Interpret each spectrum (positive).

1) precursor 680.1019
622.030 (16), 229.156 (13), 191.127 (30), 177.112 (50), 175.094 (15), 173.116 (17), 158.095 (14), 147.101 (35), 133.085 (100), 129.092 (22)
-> Formula: undetermined. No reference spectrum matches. Observed at 7.4 min.

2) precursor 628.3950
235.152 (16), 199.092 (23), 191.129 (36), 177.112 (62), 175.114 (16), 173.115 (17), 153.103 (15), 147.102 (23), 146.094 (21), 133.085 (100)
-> By mass alone: 153.103 C8H13N2O+, 147.102 C7H15O3+. Formula: undetermined. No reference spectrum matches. Observed at 7.1 min.

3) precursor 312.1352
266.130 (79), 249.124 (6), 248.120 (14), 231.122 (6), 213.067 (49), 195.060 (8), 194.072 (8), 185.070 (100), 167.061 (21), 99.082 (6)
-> Ion formula probably C17H18N3O3+. A better scan would help confirm this. Observed at 8.7 min.

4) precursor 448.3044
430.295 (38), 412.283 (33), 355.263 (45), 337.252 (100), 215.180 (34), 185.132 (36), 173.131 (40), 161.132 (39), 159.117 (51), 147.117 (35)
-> C26H42NO5+; most likely C26H41NO5 as [M+H]+. No structure assigned. Likely class: Steroids and steroid derivatives. Observed at 7.5 min.
Fragment ions: 430.295 C26H40NO4+; 355.263 C24H35O2+; 337.252 C24H33O+; 215.180 C16H23+; 185.132 C14H17+; 159.117 C12H15+; 147.117 C11H15+

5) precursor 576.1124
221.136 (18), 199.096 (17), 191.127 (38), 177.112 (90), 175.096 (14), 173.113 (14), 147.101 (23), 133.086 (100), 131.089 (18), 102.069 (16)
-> By mass alone: 133.086 C6H13O3+. Formula: undetermined. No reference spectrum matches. Observed at 7.0 min.

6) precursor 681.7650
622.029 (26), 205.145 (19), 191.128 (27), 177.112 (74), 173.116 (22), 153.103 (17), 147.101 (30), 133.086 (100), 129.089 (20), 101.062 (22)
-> By mass alone: 153.103 C8H13N2O+, 133.086 C6H13O3+. Formula: undetermined. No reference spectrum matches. Observed at 7.3 min.

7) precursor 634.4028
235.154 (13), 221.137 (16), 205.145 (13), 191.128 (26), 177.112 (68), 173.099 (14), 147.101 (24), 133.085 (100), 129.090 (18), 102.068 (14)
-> Formula: undetermined. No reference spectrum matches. Observed at 7.1 min.

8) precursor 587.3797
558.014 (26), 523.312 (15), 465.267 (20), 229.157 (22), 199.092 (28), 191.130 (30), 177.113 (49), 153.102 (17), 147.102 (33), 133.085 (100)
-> By mass alone: 153.102 C8H13N2O+, 147.102 C7H15O3+. Formula: undetermined. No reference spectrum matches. Observed at 7.3 min.

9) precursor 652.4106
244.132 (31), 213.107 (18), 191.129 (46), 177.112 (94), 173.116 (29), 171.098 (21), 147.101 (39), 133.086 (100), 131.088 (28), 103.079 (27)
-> Tentatively HO-PEG14-OH, OCCOCCOCCOCCOCCOCCOCCOCCOCCOCCOCCOCCOCCOCCO or a related isomer (C28H58O15, [M+NH4]+). Observed at 7.4 min.

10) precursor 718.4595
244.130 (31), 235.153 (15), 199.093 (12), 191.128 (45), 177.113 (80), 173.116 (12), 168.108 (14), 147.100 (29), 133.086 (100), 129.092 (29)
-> By mass alone: 133.086 C6H13O3+. Formula: undetermined. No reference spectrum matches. Observed at 7.3 min.

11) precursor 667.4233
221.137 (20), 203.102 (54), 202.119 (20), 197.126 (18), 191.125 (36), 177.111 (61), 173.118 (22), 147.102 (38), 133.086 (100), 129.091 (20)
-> By mass alone: 173.118 C9H17O3+, 147.102 C7H15O3+, 133.086 C6H13O3+, 129.091 C7H13O2+. Formula: undetermined. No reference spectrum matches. Observed at 7.4 min.

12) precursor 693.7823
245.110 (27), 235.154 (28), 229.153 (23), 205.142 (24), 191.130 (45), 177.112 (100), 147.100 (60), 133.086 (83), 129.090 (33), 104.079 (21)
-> By mass alone: 133.086 C6H13O3+. Formula: undetermined. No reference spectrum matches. Observed at 7.5 min.

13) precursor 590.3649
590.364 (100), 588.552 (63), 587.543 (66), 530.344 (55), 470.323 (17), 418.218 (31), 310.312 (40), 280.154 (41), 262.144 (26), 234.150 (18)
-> Losses from the precursor: C2H4O2 to 530.344. Formula: undetermined. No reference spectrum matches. Observed at 9.5 min.

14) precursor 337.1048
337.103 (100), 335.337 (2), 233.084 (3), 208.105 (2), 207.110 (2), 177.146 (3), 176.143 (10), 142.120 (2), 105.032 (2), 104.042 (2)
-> The ion is C18H18NaO5+. Another ion of the same compound would help confirm this. Observed at 7.9 min.

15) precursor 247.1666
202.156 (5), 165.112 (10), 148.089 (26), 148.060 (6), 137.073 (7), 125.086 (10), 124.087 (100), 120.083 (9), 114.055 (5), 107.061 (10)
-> Ion formula probably C12H19N6+. Another ion of the same compound would help confirm this. Observed at 8.8 min.
Fragment ions: 124.087 C6H10N3+; 107.061 C6H7N2+

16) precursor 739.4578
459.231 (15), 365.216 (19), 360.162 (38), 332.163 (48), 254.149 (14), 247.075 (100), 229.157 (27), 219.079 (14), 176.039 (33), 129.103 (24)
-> By mass alone: 129.103 C6H13N2O+. Formula: undetermined. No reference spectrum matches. Observed at 8.2 min.

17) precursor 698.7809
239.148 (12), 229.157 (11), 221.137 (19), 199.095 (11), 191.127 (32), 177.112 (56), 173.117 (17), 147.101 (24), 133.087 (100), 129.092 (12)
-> By mass alone: 173.117 C9H17O3+, 133.087 C6H13O3+, 129.092 C7H13O2+. Formula: undetermined. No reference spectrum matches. Observed at 7.2 min.

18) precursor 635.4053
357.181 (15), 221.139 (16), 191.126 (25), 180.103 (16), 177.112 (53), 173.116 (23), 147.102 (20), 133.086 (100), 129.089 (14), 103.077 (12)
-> By mass alone: 147.102 C7H15O3+, 133.086 C6H13O3+. Formula: undetermined. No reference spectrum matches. Observed at 7.1 min.

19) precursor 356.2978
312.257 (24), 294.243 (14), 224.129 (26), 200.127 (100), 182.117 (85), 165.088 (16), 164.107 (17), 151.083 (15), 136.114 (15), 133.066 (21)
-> Formula: undetermined. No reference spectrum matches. Observed at 8.5 min.

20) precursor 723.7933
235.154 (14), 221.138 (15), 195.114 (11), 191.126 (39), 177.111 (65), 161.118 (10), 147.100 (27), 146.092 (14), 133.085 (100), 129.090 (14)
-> By mass alone: 161.118 C8H17O3+, 146.092 C5H12N3O2+. Formula: undetermined. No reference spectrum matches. Observed at 7.0 min.

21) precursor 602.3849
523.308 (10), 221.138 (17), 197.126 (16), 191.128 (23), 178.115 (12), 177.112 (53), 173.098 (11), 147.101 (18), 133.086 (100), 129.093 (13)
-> By mass alone: 147.101 C7H15O3+, 133.086 C6H13O3+. Formula: undetermined. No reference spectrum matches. Observed at 7.0 min.

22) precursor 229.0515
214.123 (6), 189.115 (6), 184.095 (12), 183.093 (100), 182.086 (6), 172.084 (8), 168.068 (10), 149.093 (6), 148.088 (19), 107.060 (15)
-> Formula: undetermined. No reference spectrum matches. Observed at 9.1 min.

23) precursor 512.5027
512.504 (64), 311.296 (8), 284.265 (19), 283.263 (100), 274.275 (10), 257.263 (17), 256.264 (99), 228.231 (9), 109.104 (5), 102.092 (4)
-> The ion is C32H66NO3+. A better scan would help confirm this. Observed at 9.3 min.
Fragment ions: 512.504 precursor; 283.263 C18H35O2+; 256.264 C16H34NO+; 102.092 C5H12NO+

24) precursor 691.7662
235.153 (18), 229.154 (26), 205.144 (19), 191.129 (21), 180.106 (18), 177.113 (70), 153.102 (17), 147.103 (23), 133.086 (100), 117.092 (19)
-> By mass alone: 153.102 C8H13N2O+, 133.086 C6H13O3+. Formula: undetermined. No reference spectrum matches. Observed at 7.2 min.

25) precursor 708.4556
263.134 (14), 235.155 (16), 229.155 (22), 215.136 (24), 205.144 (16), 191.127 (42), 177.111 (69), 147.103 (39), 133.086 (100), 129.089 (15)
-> By mass alone: 133.086 C6H13O3+. Formula: undetermined. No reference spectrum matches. Observed at 7.5 min.

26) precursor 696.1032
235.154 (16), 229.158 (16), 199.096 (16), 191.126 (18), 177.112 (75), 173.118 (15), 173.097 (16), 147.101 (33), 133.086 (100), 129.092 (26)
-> By mass alone: 173.118 C9H17O3+, 147.101 C7H15O3+, 133.086 C6H13O3+. Formula: undetermined. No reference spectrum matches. Observed at 7.4 min.

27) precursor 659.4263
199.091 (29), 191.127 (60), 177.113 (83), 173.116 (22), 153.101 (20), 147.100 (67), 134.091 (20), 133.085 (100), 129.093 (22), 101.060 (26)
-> By mass alone: 101.060 C5H9O2+. Formula: undetermined. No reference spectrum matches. Observed at 7.4 min.

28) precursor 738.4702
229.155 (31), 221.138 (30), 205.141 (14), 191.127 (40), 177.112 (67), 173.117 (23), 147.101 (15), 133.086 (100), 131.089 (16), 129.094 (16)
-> By mass alone: 133.086 C6H13O3+. Formula: undetermined. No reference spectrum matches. Observed at 7.0 min.

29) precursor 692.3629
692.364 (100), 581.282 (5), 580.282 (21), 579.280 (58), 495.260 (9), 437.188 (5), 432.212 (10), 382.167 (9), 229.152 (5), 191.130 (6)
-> C35H51N5NaO8+; most likely C35H51N5O8 as [M+Na]+. No structure assigned. Likely class: Polypeptides. Another ion of the same compound would help confirm this. Observed at 7.7 min.
Fragment ions: 692.364 precursor; 229.152 C9H22N2NaO3+; 191.130 C10H15N4+

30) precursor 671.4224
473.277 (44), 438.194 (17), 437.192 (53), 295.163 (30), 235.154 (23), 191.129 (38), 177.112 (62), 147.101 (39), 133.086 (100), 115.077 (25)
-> By mass alone: 133.086 C6H13O3+. Formula: undetermined. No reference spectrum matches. Observed at 7.5 min.

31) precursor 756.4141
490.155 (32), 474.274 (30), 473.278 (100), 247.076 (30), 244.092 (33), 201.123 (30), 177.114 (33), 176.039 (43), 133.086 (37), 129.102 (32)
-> By mass alone: 133.086 C6H13O3+, 129.102 C6H13N2O+. Formula: undetermined. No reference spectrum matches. Observed at 7.3 min.

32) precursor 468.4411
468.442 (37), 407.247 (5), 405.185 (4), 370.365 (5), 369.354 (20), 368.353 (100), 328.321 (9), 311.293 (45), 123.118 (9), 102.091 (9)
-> Tentatively CCCCCCCCCCCCCCCCCC(=O)OCCN1C(C)(C)CC(O)CC1(C)C or a related isomer (C29H57NO3, [M+H]+). A better scan would help confirm this. Observed at 8.3 min.
Possible structures for C29H57NO3 [M+H]+ (probability): CCCCCCCCCCCCCCCCCC(=O)OCCN1C(C)(C)CC(O)CC1(C)C: 65%; other: 35%
Fragment ions: 468.442 precursor; 368.353 C23H46NO2+; 328.321 C20H42NO2+; 123.118 C9H15+; 102.091 C5H12NO+

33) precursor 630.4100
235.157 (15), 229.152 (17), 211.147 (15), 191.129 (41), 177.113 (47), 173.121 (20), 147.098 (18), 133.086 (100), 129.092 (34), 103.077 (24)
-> By mass alone: 133.086 C6H13O3+. Formula: undetermined. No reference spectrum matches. Observed at 7.4 min.

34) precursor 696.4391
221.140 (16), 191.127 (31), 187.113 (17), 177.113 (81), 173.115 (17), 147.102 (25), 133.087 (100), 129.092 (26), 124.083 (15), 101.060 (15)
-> Likely HO-PEG15-OH, OCCOCCOCCOCCOCCOCCOCCOCCOCCOCCOCCOCCOCCOCCOCCO (C30H62O16, [M+NH4]+). A better scan would help confirm this. Observed at 7.3 min.
Possible structures for C30H62O16 [M+NH4]+ (probability): HO-PEG15-OH, OCCOCCOCCOCCOCCOCCOCCOCCOCCOCCOCCOCCOCCOCCOCCO: 77%; other: 23%
Fragment ions: 191.127 C9H19O4+; 177.113 C8H17O4+ (*CCOCCOCCOCCO); 147.102 C7H15O3+; 133.087 C6H13O3+ (*CCOCCOCCO); 129.092 C7H13O2+; 101.060 C5H9O2+

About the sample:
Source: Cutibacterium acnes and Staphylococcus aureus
Acquired on: maXis
Preparation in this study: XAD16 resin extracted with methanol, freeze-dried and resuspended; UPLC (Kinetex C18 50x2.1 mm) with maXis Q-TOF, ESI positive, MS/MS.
Treatment: coculture
Extract: methanol-water (4:1)
Material: culture XAD16 extract
Medium: BHI with XAD16
Strain: KPA171202 and JE2
Setting: anaerobic
Method: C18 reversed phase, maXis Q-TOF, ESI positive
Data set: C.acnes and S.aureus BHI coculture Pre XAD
